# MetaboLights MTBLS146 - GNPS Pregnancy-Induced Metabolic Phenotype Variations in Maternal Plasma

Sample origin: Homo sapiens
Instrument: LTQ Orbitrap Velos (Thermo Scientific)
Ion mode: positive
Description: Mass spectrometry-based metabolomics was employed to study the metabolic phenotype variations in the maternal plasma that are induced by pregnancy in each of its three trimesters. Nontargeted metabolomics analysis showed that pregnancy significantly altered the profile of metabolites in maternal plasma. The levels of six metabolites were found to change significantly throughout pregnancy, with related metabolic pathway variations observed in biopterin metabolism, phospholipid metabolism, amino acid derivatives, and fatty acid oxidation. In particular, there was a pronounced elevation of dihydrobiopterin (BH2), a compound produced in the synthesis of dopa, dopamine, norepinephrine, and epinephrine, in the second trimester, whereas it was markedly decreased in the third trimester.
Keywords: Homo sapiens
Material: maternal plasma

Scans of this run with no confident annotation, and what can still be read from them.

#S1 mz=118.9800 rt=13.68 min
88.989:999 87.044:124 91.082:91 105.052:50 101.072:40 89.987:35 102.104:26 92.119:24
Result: Reads as inorganic or metal-containing ion. This scan alone may not settle the call.

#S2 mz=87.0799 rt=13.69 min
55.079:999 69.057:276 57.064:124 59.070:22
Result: Best ion formula, uncertain: C5H11O+. This scan alone may not settle the call. Much of the strong signal is not assigned to this ion.

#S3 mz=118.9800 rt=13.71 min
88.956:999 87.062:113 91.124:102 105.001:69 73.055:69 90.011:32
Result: Reads as inorganic or metal-containing ion.

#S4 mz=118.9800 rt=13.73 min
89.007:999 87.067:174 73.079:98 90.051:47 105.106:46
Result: Reads as inorganic or metal-containing ion. This scan alone may not settle the call.

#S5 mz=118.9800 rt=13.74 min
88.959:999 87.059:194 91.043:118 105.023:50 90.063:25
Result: Reads as inorganic or metal-containing ion. This scan alone may not settle the call.

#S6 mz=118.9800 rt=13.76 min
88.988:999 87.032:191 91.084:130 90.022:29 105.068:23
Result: Reads as inorganic or metal-containing ion. This scan alone may not settle the call.

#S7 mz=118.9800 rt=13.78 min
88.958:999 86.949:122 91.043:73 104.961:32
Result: Reads as inorganic or metal-containing ion.

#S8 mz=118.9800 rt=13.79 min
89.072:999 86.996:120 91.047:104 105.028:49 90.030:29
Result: Reads as inorganic or metal-containing ion. This scan alone may not settle the call.

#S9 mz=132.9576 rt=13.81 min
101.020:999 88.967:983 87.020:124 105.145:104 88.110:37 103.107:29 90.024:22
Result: Reads as inorganic or metal-containing ion. This scan alone may not settle the call.

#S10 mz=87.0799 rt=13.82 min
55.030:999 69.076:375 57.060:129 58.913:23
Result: Composition C5H11O+; not identified further. This scan alone may not settle the call. Much of the strong signal is not assigned to this ion.

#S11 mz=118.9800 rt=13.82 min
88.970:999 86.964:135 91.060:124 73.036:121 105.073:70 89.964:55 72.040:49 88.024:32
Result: Reads as inorganic or metal-containing ion. This scan alone may not settle the call.

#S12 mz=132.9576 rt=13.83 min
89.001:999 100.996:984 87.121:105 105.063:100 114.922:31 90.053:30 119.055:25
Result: Reads as inorganic or metal-containing ion. This scan alone may not settle the call.

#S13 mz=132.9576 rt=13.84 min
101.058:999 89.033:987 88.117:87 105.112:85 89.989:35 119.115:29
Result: Reads as inorganic or metal-containing ion. This scan alone may not settle the call.

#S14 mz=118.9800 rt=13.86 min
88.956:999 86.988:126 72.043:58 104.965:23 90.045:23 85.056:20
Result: Reads as inorganic or metal-containing ion. This scan alone may not settle the call.

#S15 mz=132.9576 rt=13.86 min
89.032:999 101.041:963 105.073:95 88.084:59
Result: Reads as inorganic or metal-containing ion. This scan alone may not settle the call.
